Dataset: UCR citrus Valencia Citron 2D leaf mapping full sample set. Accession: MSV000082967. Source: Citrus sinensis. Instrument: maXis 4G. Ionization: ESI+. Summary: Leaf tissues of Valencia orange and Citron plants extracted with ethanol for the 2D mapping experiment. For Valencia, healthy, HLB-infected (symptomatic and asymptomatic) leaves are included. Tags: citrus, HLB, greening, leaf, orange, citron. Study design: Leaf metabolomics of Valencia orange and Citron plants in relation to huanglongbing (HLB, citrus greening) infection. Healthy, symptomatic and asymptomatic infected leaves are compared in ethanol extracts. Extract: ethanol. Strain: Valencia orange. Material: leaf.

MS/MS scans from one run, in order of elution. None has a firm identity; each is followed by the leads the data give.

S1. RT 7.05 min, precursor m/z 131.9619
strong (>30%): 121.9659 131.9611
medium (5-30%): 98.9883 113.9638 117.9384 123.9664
Reads as inorganic or metal-containing ion. This scan alone may not settle the call. Estimated probability 0.77.

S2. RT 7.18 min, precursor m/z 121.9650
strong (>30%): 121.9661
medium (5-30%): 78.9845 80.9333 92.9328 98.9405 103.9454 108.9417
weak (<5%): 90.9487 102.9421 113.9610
Reads as inorganic or metal-containing ion. This scan alone may not settle the call. Estimated probability 0.74.

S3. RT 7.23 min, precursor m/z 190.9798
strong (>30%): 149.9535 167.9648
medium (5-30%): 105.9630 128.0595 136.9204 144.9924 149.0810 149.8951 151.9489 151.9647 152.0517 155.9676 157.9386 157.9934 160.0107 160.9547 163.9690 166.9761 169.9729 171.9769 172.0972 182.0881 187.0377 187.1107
Reads as inorganic or metal-containing ion. This scan alone may not settle the call. Estimated probability 0.78.

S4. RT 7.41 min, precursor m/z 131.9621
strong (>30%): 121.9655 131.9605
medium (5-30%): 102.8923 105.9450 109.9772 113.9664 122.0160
Reads as inorganic or metal-containing ion. This scan alone may not settle the call. Estimated probability 0.72.

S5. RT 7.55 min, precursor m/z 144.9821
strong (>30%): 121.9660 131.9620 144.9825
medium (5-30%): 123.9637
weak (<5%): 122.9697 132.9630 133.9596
Reads as inorganic or metal-containing ion. Estimated probability 0.80.

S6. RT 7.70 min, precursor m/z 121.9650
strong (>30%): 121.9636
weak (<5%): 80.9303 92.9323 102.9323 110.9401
Reads as inorganic or metal-containing ion. This scan alone may not settle the call. Estimated probability 0.71.

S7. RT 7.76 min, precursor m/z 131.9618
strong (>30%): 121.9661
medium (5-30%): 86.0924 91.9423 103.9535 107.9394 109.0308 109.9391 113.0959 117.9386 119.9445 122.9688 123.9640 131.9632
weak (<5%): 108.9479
Reads as inorganic or metal-containing ion. Estimated probability 0.80.

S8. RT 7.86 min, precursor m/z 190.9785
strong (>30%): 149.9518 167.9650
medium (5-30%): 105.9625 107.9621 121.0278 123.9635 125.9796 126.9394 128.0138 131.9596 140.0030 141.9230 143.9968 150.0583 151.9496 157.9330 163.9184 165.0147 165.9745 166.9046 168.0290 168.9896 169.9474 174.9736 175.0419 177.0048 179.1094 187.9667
Reads as inorganic or metal-containing ion. This scan alone may not settle the call. Estimated probability 0.78.

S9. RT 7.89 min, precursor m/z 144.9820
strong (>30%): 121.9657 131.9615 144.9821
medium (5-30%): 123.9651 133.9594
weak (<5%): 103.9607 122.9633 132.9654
Reads as inorganic or metal-containing ion. Estimated probability 0.80.

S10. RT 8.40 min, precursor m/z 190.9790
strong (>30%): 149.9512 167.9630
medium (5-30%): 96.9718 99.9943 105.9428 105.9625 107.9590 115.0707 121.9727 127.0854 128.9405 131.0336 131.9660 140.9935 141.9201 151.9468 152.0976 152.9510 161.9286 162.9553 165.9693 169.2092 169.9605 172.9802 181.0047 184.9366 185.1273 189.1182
Reads as inorganic or metal-containing ion. This scan alone may not settle the call. Estimated probability 0.78.

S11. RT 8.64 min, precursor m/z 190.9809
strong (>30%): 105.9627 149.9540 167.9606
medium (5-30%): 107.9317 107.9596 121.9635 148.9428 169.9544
Reads as inorganic or metal-containing ion. Estimated probability 0.80.

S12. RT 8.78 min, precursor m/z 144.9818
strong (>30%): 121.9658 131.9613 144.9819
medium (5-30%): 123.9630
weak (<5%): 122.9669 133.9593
Reads as inorganic or metal-containing ion. Estimated probability 0.80.

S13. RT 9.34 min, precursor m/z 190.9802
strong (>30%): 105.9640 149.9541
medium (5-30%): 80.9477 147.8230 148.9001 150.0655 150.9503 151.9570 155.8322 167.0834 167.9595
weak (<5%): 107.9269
Reads as inorganic or metal-containing ion. Estimated probability 0.80.

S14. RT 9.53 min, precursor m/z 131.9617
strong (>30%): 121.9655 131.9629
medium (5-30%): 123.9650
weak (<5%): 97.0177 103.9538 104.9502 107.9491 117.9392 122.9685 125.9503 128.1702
Reads as inorganic or metal-containing ion. Estimated probability 0.80.

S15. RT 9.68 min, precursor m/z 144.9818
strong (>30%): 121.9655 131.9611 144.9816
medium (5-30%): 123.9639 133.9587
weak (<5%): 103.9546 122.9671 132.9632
Reads as inorganic or metal-containing ion. Estimated probability 0.80.

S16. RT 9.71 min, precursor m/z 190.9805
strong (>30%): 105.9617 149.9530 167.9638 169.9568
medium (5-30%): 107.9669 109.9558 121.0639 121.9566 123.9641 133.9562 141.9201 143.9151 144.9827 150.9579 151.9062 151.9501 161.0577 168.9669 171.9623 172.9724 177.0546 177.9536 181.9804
Reads as inorganic or metal-containing ion. This scan alone may not settle the call. Estimated probability 0.78.

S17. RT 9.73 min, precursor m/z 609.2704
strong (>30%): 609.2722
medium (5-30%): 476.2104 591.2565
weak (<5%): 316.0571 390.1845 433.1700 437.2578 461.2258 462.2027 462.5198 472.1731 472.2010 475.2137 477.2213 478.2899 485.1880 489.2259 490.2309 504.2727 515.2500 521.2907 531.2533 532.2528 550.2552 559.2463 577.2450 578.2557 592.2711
Mass differences fit H2O to 591.2565, CH4O to 577.2450. Best ion formula, uncertain: C35H37N4O6+. Class: Tetrapyrroles and derivatives. Estimated probability 0.57.

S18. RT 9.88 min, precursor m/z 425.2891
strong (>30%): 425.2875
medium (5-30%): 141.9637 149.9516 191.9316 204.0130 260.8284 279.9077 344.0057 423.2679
Best ion formula, uncertain: C22H42NaO6+. Another ion of the same compound would help confirm this.

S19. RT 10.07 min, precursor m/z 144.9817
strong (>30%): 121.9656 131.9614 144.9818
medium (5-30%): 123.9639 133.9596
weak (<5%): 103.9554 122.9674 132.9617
Reads as inorganic or metal-containing ion. Estimated probability 0.80.
